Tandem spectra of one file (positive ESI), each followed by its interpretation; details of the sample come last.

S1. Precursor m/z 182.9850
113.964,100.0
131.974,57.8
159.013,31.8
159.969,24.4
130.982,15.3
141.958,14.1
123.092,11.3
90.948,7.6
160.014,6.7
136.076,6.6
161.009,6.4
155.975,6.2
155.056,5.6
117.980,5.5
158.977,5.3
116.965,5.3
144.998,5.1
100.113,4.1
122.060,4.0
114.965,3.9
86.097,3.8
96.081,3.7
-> Likely inorganic or metal-containing ion. Confidence 0.80. Retention 32 s.

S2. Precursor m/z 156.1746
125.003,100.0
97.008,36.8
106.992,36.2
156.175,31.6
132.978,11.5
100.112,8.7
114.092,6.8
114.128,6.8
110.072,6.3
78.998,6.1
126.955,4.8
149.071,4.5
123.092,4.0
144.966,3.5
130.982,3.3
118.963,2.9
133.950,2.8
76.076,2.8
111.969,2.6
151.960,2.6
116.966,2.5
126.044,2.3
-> Composition C10H22N+; not identified further. Some main peaks are unassigned, so the spectrum may be mixed. Retention 33 s.

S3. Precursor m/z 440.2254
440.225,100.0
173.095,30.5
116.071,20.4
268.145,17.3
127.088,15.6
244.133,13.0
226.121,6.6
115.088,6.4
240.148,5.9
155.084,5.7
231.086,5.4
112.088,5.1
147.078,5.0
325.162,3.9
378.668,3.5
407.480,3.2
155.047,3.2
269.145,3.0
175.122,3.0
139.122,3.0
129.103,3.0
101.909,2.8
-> C18H30N7O6+; most likely C18H29N7O6 as [M+H]+. No structure assigned. Class: Polypeptides. Confidence 0.90. Retention 34 s.
Ranked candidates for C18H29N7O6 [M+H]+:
- N=C(N)NCCCC(NC(=O)C1CCC(=O)N1)C(=O)NCC(=O)N1CCCC1C(=O)O (in silico): 0.18
- other: 0.82
Annotated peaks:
- 440.225 C18H30N7O6+ (precursor)
- 269.145 C8H21N4O6+
- 268.145 C16H18N3O+
- 175.122 C11H15N2+
- 155.047 C6H7N2O3+
- 147.078 C5H11N2O3+
- 139.122 C8H15N2+
- 129.103 C6H13N2O+
- 127.088 C6H11N2O+
- 116.071 C5H10NO2+
- 115.088 C5H11N2O+

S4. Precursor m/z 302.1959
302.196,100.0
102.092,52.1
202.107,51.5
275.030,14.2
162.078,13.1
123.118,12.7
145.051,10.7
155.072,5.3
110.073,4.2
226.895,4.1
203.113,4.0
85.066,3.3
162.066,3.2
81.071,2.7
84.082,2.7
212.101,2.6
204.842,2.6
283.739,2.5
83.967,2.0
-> Tentatively CC1(C)CC(O)CC(C)(C)N1CCOC(=O)CCC(=O)O (C15H27NO5, [M+H]+). Confidence 0.52. Retention 36 s.
Ranked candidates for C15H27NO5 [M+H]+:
- CC1(C)CC(O)CC(C)(C)N1CCOC(=O)CCC(=O)O: 0.52
- other: 0.48
Annotated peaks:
- 302.196 C15H28NO5+ (precursor)
- 202.107 C9H16NO4+
- 162.078 C6H12NO4+
- 145.051 C6H9O4+
- 123.118 C9H15+
- 102.092 C5H12NO+
- 85.066 C5H9O+
- 84.082 C5H10N+
- 81.071 C6H9+

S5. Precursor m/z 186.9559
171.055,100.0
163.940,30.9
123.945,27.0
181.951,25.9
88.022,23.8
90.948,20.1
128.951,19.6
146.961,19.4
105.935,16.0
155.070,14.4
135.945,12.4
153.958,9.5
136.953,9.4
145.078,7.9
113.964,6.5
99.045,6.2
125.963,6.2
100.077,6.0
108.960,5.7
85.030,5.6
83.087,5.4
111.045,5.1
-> Likely inorganic or metal-containing ion. Confidence 0.80. Retention 36 s.

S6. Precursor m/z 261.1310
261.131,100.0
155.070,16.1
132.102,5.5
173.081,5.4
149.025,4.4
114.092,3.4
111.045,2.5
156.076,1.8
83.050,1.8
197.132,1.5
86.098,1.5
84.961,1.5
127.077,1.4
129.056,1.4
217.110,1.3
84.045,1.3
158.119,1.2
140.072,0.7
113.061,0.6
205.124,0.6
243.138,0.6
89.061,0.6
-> [M+Na]+ of C10H22O6; a weak lead is pentaethylene glycol, OCCOCCOCCOCCOCCO or something close to it. This ion alone may not settle the call. Confidence 0.53. Retention 37 s.
Annotated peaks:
- 261.131 C10H22NaO6+ (precursor)
- 173.081 C8H13O4+ (loss of C2H9NaO2)
- 129.056 C6H9O3+
- 127.077 C7H11O2+
- 111.045 C6H7O2+
- 83.050 C5H7O+

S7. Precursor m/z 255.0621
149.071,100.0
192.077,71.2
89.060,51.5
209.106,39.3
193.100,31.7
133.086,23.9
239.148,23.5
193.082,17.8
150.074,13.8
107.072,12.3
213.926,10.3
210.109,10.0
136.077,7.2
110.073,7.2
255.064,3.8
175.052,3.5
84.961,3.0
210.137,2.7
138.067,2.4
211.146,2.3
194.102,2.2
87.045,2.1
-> Ion formula probably C10H16KO5+. This ion alone may not settle the call. Some main peaks are unassigned, so the spectrum may be mixed. Retention 38 s.

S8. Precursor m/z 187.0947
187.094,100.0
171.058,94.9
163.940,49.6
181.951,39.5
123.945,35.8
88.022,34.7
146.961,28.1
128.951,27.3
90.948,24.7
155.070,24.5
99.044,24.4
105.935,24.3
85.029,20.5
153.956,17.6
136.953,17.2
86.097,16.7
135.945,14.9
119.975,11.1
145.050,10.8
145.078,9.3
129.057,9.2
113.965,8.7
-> Likely inorganic or metal-containing ion. A better scan would help confirm this. Confidence 0.78. Retention 38 s.

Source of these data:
Organism: Homo sapiens
Acquired on: Q Exactive
Preparation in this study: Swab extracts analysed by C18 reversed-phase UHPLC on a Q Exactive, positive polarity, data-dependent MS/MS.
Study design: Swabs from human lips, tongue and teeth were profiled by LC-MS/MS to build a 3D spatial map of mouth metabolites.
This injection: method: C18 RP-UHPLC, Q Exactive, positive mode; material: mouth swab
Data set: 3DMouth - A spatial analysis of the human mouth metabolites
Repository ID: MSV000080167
